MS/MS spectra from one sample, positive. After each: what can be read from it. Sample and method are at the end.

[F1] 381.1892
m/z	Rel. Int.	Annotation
121.0648	54	C8H9O+
124.0391	49
271.1689	54	C18H23O2+
283.1674	60
299.1635	100	C19H23O3+ (CH6O4 lost)
301.1764	82
317.1726	81
345.1661	51
347.1817	53
363.1771	53
Call: Ion C20H29O7+, likely [M+H]+ of C20H28O7; structure open. (p = 0.76). It comes off at 8.1 min.

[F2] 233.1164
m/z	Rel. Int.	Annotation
95.0858	52	C7H11+
101.0599	38	C5H9O2+
109.1013	37	C8H13+
155.0701	45	C8H11O3+ (C6H6 lost)
159.0651	55
173.0799	77
189.1270	40	C13H17O+ (CO2 lost)
217.1043	100
217.1583	42
217.1946	97
Call: Ion formula probably C14H17O3+. (p = 0.86). It comes off at 7.9 min.

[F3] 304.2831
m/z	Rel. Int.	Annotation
69.0704	96	C5H9+
106.0864	14
111.1167	100	C8H15+
187.1114	12
205.1226	10
215.1065	9
233.1158	17
251.1276	7
286.2739	11	C17H36NO2+ (H2O lost)
304.2833	60	C17H38NO3+ precursor
Call: Ion C17H38NO3+, likely [M+NH4]+ of C17H34O3; structure open. (p = 0.86). It comes off at 7.6 min.

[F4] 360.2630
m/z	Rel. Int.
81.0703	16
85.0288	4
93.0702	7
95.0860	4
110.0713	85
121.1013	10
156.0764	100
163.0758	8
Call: Candidate ion formulas, none certain: C21H34N3O2+ (score 0.47, explains 91%). By mass alone: 156.0764 C6H10N3O2+, 121.1013 C9H13+, 110.0713 C5H8N3+, 93.0702 C7H9+, 81.0703 C6H9+. It comes off at 7.7 min.

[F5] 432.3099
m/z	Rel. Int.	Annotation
84.0812	23	C5H10N+
101.0601	5	C5H9O2+
112.0757	35	C6H10NO+
118.0862	5	C5H12NO2+
130.0860	100	C6H12NO2+
131.0896	5
185.0978	9
Call: Ion C26H42NO4+, likely [M+H]+ of C26H41NO4; structure open. (p = 0.71). It comes off at 7.9 min.
Structure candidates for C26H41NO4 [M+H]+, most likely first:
- CC12CCC(OC(=O)C3CCCNC3)CC1CCC1C2CCC2(C)C(C(=O)O)CCC12 (in silico) (0.10)
- not listed (0.90)

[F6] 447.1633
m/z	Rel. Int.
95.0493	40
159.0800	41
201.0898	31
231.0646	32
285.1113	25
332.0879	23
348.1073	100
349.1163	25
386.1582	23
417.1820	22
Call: Ion formula probably C23H27O9+. It comes off at 8.0 min.

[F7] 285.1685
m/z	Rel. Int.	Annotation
83.0495	34	C5H7O+
85.0651	24	C5H9O+
95.0857	22	C7H11+
101.0597	29	C5H9O2+
111.0804	100	C7H11O+
123.0802	22	C8H11O+
145.1006	23	C11H13+
185.1320	32	C14H17+
231.1374	22	C15H19O2+ (3 H2O lost)
249.1475	45	C15H21O3+ (2 H2O lost)
Call: Ion C15H25O5+, likely [M+H]+ of C15H24O5; structure open. (p = 0.84). It comes off at 8.0 min.

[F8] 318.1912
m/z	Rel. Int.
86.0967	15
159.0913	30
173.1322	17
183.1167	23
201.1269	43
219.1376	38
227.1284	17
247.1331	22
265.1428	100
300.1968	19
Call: Candidate ion formulas, none certain: C15H28NO6+ (score 0.24, explains 78%). Precursor loses C3H9NO2 to 227.1284. By mass alone: 159.0913 C10H11N2+, 86.0967 C5H12N+. It comes off at 7.5 min.

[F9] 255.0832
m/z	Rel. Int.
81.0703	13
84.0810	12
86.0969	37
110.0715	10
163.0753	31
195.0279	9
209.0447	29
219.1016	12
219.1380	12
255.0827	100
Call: By mass alone: 81.0703 C6H9+. It comes off at 7.5 min.

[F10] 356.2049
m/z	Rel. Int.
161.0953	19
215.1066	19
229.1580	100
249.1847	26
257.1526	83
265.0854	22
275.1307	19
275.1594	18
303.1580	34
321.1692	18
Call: Reads as calcium adduct ion (CaC12H34N3O6+). (p = 0.50). It comes off at 8.1 min.

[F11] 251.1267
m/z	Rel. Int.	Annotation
59.0498	55	C3H7O+
81.0704	12	C6H9+
98.9846	14
120.0572	14	C8H8O+•
149.0229	100	C8H5O3+
163.0754	16	C10H11O2+ (C4H8O2 lost)
179.0704	19	C10H11O3+ (C4H8O lost)
205.1232	12
233.1169	12	C14H17O3+ (H2O lost)
251.1269	17	C14H19O4+ precursor
Call: Ion C14H19O4+, likely [M+H]+ of C14H18O4; structure open. This scan alone may not settle the call. (p = 0.78). It comes off at 7.7 min.
Structure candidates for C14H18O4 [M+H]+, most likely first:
- Penicillone A, CC1C2CCC(=O)C3C(=O)C1(C)C(=O)C(C)(O)C32 (0.19)
- not listed (0.81)

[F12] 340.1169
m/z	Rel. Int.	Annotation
235.0745	58	C16H11O2+
236.0786	8
251.0692	5	C16H11O3+ (C3H7NO2 lost)
252.0774	6	C16H12O3+•
265.0851	35	C17H13O3+ (C2H5NO2 lost)
266.0884	6
277.1086	26	C18H15NO2+•
278.1125	5
322.1055	17
340.1160	100	C19H18NO5+ precursor
Call: Ion formula probably C19H18NO5+. (p = 0.82). It comes off at 7.6 min.

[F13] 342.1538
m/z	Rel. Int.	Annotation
95.0858	26	C7H11+
201.1273	32	C14H17O+
217.1224	29	C14H17O2+
225.1643	33
233.1167	25	C14H17O3+
261.1107	36	C15H17O4+ (CH7NO3 lost)
261.1483	25
263.1277	100	C15H19O4+ (CH5NO3 lost)
289.1795	29
307.1532	27
Call: Ion formula probably C16H24NO7+. (p = 0.59). It comes off at 8.0 min.

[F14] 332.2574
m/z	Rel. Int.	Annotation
60.0449	30	C2H6NO+
81.0703	24	C6H9+
109.1015	28	C8H13+
123.1166	48	C9H15+
149.0958	33	C10H13O+
173.1324	23	C13H17+
257.2260	26	C19H29+ (C2H5NO2 lost)
269.1888	23	C19H25O+ (C2H9NO lost)
303.2297	100
315.2309	29	C21H31O2+ (NH3 lost)
Call: Ion formula probably C21H34NO2+. (p = 0.86). It comes off at 7.9 min.

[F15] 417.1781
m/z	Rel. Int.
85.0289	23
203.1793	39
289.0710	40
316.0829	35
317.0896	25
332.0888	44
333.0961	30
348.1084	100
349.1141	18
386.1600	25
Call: By mass alone: 85.0289 C4H5O2+. It comes off at 7.8 min.

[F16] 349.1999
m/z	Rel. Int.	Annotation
121.1010	14	C9H13+
221.1167	15	C13H17O3+
225.1630	23	C17H21+
243.1737	42	C17H23O+
249.1113	61	C14H17O4+
250.1147	15
267.1199	15
289.1788	100	C18H25O3+ (C2H4O2 lost)
331.1880	15
340.1768	23
Call: Ion C20H29O5+, likely [M+H]+ of C20H28O5; structure open. (p = 0.82). It comes off at 7.9 min.

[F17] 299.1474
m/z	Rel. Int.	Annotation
105.0700	30	C8H9+
121.1009	39	C9H13+
145.1008	36	C11H13+
189.1266	42	C13H17O+
201.1264	28	C14H17O+ (CH6O5 lost)
207.1377	28	C13H19O2+ (C2H4O4 lost)
217.1216	100	C14H17O2+ (CH6O4 lost)
219.1368	50	C14H19O2+ (CH4O4 lost)
235.1312	56
263.1274	45	C15H19O4+ (2 H2O lost)
Call: Ion C15H23O6+, likely [M+H]+ of C15H22O6; structure open. (p = 0.84). It comes off at 8.1 min.

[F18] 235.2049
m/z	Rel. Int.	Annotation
95.0858	27	C7H11+
101.0600	29
107.0857	19	C8H11+
109.1015	26	C8H13+
113.9638	29
159.0652	32
207.0314	23
217.1063	20
217.1945	66	C16H25+ (H2O lost)
235.2046	100	C16H27O+ precursor
Call: Ion formula probably C16H27O+. (p = 0.81). It comes off at 7.5 min.

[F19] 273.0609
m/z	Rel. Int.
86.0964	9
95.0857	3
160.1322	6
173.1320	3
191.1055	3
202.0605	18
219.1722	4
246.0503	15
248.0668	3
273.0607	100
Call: Precursor loses HCN to 246.0503. It comes off at 7.6 min.

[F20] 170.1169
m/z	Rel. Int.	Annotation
69.0704	64	C5H9+
79.0546	44	C6H7+ (C3H9NO2 lost)
93.0699	63	C7H9+ (C2H7NO2 lost)
95.0857	63	C7H11+ (C2H5NO2 lost)
107.0854	100	C8H11+ (CH5NO2 lost)
109.1013	54	C8H13+ (CH3NO2 lost)
125.0960	80	C8H13O+ (CH3NO lost)
128.9504	93
130.0077	63
153.0903	54	C9H13O2+ (NH3 lost)
Call: Ion C9H16NO2+, likely [M+H]+ of C9H15NO2; structure open. (p = 0.71). It comes off at 7.6 min.

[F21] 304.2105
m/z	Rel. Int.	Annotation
69.0704	27	C5H9+
107.0855	30	C8H11+
111.1168	27	C8H15+
147.1164	18	C11H15+
149.0956	54	C10H13O+
167.1061	45	C10H15O2+
177.0904	100
193.1217	41	C12H17O2+
195.1010	78
251.1634	17	C15H23O3+ (2 H2O + NH3 lost)
Call: Ion C15H30NO5+, likely [M+NH4]+ of C15H26O5; structure open. (p = 0.97). It comes off at 7.9 min.

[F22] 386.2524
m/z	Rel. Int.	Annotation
147.0807	20	C10H11O+
229.1587	29
239.0726	16
251.1785	39	C19H23+
269.1896	34	C19H25O+
275.1631	100	C17H23O3+
287.2006	42	C19H27O2+ (CH9NO4 lost)
297.1841	20	C20H25O2+ (H11NO4 lost)
315.1934	33
333.2041	17
Call: Ion C20H36NO6+, likely [M+NH4]+ of C20H32O6; structure open. (p = 0.80). It comes off at 7.9 min.

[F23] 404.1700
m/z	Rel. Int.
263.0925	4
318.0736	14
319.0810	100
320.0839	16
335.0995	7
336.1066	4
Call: Candidate ion formulas, none certain: C21H26NO7+ (score 0.18, explains 70%). It comes off at 7.7 min.

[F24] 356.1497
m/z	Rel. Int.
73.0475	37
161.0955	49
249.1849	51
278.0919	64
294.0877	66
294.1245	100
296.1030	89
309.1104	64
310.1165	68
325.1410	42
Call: Unknown. It comes off at 7.7 min.

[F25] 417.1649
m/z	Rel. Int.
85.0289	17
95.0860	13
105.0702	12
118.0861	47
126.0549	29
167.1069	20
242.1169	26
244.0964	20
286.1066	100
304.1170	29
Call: Candidate ion formulas, none certain: C21H25N2O7+ (score 0.21, explains 100%). By mass alone: 167.1069 C10H15O2+, 126.0549 C6H8NO2+, 118.0861 C5H12NO2+, 105.0702 C8H9+, 95.0860 C7H11+, 85.0289 C4H5O2+. It comes off at 8.1 min.

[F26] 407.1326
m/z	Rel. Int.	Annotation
105.0702	50	C8H9+
109.0287	40	C6H5O2+
133.0645	100	C9H9O+
161.0596	45	C10H9O2+
177.0185	39	C9H5O4+
185.0600	30	C12H9O2+
203.0705	29	C12H11O3+
245.0802	66	C14H13O4+
257.0794	73	C15H13O4+
311.0908	47	C18H15O5+ (C2H8O4 lost)
Call: Ion C20H23O9+, likely [M+H]+ of C20H22O9; structure open. (p = 0.76). It comes off at 7.7 min.

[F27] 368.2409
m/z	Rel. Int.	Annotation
107.0856	35	C8H11+
243.1738	37	C17H23O+
245.1535	40
269.1539	33	C18H21O2+ (C2H13NO3 lost)
269.1895	30	C19H25O+ (CH9NO4 lost)
285.1843	50	C19H25O2+ (CH9NO3 lost)
289.1781	57
291.1584	36	C17H23O4+ (C3H11NO lost)
331.1892	53
368.2421	100	C20H34NO5+ precursor
Call: Ion formula C20H34NO5+; adduct and structure open. (p = 0.93). It comes off at 8.0 min.

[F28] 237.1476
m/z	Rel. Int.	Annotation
145.1005	39	C11H13+ (C3H8O3 lost)
159.1164	43	C12H15+ (C2H6O3 lost)
161.1319	44	C12H17+ (C2H4O3 lost)
193.0491	67
201.0542	69
201.1631	75
219.0650	100
219.1379	44	C14H19O2+ (H2O lost)
219.1736	52
237.1480	39	C14H21O3+ precursor
Call: Ion formula C14H21O3+; adduct and structure open. (p = 0.96). It comes off at 7.8 min.

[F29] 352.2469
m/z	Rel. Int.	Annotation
95.0860	29	C7H11+
209.1164	41	C12H17O3+
241.1579	54	C17H21O+
259.1691	40	C17H23O2+ (C3H11NO2 lost)
271.1693	34	C18H23O2+ (C2H11NO2 lost)
271.2011	34
277.1786	32	C17H25O3+ (C3H9NO lost)
287.1635	100
288.1662	40
333.1687	35
Call: Ion formula C20H34NO4+; adduct and structure open. (p = 0.91). It comes off at 8.1 min.

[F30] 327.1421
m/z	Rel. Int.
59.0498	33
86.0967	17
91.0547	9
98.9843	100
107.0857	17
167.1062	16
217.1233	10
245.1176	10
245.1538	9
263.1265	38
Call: Precursor loses CH2O2 + H2O to 263.1265. By mass alone: 107.0857 C8H11+, 91.0547 C7H7+, 86.0967 C5H12N+, 59.0498 C3H7O+. It comes off at 7.9 min.

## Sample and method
Listed for the study as a whole: Bacteria, Fungi
MS platform: Q Exactive Plus
Study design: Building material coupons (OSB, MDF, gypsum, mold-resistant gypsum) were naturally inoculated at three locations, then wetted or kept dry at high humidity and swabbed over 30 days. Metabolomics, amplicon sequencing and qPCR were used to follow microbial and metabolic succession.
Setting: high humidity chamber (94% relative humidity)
Material: building material coupon swab
Data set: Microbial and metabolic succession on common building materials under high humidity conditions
